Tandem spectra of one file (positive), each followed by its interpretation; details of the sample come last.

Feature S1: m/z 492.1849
* 107.0492 , 49.1 C7H7O+
* 133.0649 , 100.0 C9H9O+
* 145.0649 , 6.3 C10H9O+
* 149.0598 , 12.0 C9H9O2+
* 245.0962 , 6.8 C18H13O+
* 245.1532 , 4.8 C16H21O2+
* 263.1065 , 31.2 C18H15O2+
* 263.1641 , 4.0 C16H23O3+
* 281.1167 , 58.6 C18H17O3+
* 299.1273 , 84.0 C18H19O4+
* 300.1306 , 5.5
Result: Tentatively Enterolactone 3''-glucuronide, O=C1OCC(Cc2cccc(OC3OC(C(=O)O)C(O)C(O)C3O)c2)C1Cc1cccc(O)c1 or a related isomer (C24H26O10, [M+NH4]+). Likely class: Lignan glycosides. Retention time: 3.0 min.
Chance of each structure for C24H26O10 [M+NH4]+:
Enterolactone 3''-glucuronide, O=C1OCC(Cc2cccc(OC3OC(C(=O)O)C(O)C(O)C3O)c2)C1Cc1cccc(O)c1: 26%
Enterolactone 3'-glucuronide, O=C1OCC(Cc2cccc(O)c2)C1Cc1cccc(OC2OC(C(=O)O)C(O)C(O)C2O)c1: 24%
none of these: 50%

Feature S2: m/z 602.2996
* 84.0446 , 12.8 C4H6NO+
* 98.0601 , 4.6 C5H8NO+
* 126.0550 , 58.2 C6H8NO2+
* 133.1012 , 13.0 C10H13+
* 138.0550 , 100.0 C7H8NO2+
* 144.0656 , 19.9 C6H10NO3+
* 168.0656 , 37.4 C8H10NO3+
* 186.0762 , 35.0 C8H12NO4+
* 204.0868 , 74.4 C8H14NO5+
* 283.2416 , 7.7 C21H31+
Result: Tentative composition C29H48NO10S+. Retention time: 3.0 min.

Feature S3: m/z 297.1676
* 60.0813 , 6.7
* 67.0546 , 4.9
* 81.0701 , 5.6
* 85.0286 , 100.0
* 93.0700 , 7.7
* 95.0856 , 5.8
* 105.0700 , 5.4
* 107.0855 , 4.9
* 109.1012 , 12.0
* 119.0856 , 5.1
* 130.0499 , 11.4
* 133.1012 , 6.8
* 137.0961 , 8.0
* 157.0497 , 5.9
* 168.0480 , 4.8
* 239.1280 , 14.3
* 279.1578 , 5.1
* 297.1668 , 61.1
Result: Low-mass fragments fit 133.1012 C10H13+, 119.0856 C9H11+, 109.1012 C8H13+, 105.0700 C8H9+, 95.0856 C7H11+, 93.0700 C7H9+, 85.0286 C4H5O2+, 81.0701 C6H9+, 60.0813 C3H10N+. No confident formula. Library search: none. Retention time: 3.0 min.

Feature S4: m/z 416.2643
* 60.0812 , 18.8 C3H10N+
* 81.0700 , 8.5 C6H9+
* 85.0286 , 55.6 C4H5O2+
* 93.0700 , 6.3 C7H9+
* 95.0856 , 6.3 C7H11+
* 133.1012 , 5.3 C10H13+
* 135.1169 , 6.0 C10H15+
* 144.1020 , 6.6 C7H14NO2+
* 149.1326 , 13.9 C11H17+
* 159.1170 , 12.6 C12H15+
* 173.1327 , 5.2 C13H17+
* 177.1275 , 12.3 C12H17O+
* 195.1380 , 18.2 C12H19O2+
* 201.1276 , 6.2 C14H17O+
* 219.1382 , 8.1 C14H19O2+
* 279.1588 , 19.4
* 297.1692 , 24.6 C16H25O5+
* 416.2642 , 100.0 C21H38NO7+ (precursor)
Result: Likely formula C21H37NO7 ([M+H]+, ion C21H38NO7+). Likely class: Fatty Acyls. Retention time: 3.0 min.

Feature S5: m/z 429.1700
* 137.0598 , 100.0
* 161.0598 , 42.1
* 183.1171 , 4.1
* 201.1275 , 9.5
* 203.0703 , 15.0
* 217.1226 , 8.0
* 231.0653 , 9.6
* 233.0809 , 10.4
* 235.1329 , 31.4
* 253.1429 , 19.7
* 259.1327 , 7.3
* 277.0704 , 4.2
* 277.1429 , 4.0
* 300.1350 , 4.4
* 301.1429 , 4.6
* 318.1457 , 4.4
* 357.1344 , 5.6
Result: Candidate ion formulas, none certain: C27H25O5+ (score 0.73, explains 93%). Under C27H25O5+: fragment formulas: 259.1327 C16H19O3+, 233.0809 C13H13O4+, 231.0653 C13H11O4+, 217.1226 C14H17O2+, 203.0703 C12H11O3+, 201.1275 C14H17O+, 183.1171 C14H15+, 161.0598 C10H9O2+, 137.0598 C8H9O2+. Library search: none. Retention time: 3.1 min.

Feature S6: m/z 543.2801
* 85.0285 , 6.1 C4H5O2+
* 95.0855 , 4.1 C7H11+
* 107.0855 , 4.3 C8H11+
* 141.0182 , 34.6 C6H5O4+
* 149.1325 , 7.9 C11H17+
* 159.0289 , 10.6 C6H7O5+
* 161.0962 , 11.3 C11H13O+
* 175.1118 , 6.1 C12H15O+
* 253.1950 , 28.3 C19H25+
* 269.1897 , 5.4 C19H25O+
* 271.2054 , 65.7 C19H27O+
* 272.2086 , 4.6
* 283.2053 , 12.0 C20H27O+
* 295.2050 , 13.0 C21H27O+
* 313.2155 , 32.6 C21H29O2+
* 331.2265 , 100.0 C21H31O3+
* 332.2299 , 7.5
* 349.2375 , 9.7 C21H33O4+
Result: Tentatively Cortolone-3-glucuronide, CC12CC(OC3OC(C(=O)O)C(O)C(O)C3O)CCC1CCC1C2C(=O)CC2(C)C1CCC2(O)C(O)CO or a related isomer (C27H42O11, [M+H]+). Likely class: Steroids and steroid derivatives. Retention time: 3.1 min.
Chance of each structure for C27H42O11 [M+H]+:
CC12CCC(OC3OC(C(=O)O)C(O)C(O)C3O)CC1CCC1C2C(=O)CC2(C)C1CCC2(O)C(O)CO: 23%
Cortolone-3-glucuronide, CC12CC(OC3OC(C(=O)O)C(O)C(O)C3O)CCC1CCC1C2C(=O)CC2(C)C1CCC2(O)C(O)CO: 13%
CC12CCC(O)CC1CCC1C2C(O)CC2(C)C1CCC2(O)C(=O)COC1OC(C(=O)O)C(O)C(O)C1O: 5%
none of these: 59%

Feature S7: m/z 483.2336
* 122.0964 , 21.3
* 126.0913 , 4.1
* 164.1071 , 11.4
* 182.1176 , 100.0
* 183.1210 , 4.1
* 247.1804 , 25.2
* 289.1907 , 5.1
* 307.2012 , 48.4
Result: Precursor loses C6H8O6 to 307.2012. Low-mass fragments fit 122.0964 C8H12N+. No confident formula. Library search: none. Retention time: 3.1 min.

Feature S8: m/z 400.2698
* 60.0812 , 15.1 C3H10N+
* 79.0544 , 5.0 C6H7+
* 81.0701 , 8.3 C6H9+
* 85.0285 , 8.9 C4H5O2+
* 93.0700 , 10.2 C7H9+
* 95.0856 , 11.0 C7H11+
* 97.0649 , 14.5 C6H9O+
* 105.0699 , 11.8 C8H9+
* 119.0856 , 9.1 C9H11+
* 121.1012 , 23.9 C9H13+
* 133.1012 , 13.5 C10H13+
* 135.1168 , 5.2 C10H15+
* 144.1019 , 6.8 C7H14NO2+
* 161.1326 , 65.5 C12H17+
* 179.1431 , 7.2 C12H19O+
* 197.1536 , 15.3 C12H21O2+
* 221.1538 , 6.2 C14H21O2+
* 400.2697 , 100.0 C21H38NO6+ (precursor)
Result: Tentatively the lipid CAR 14:2;O2 (C21H37NO6, [M+H]+). Retention time: 3.1 min.

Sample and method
Sample origin: Homo sapiens
Instrument: Q Exactive
Sample metadata: method: C18 positive ESI, Q Exactive; material: urine; extract: methanol; clinical group: healthy
Data set: Amerindians UrbanizationGradient
Accession: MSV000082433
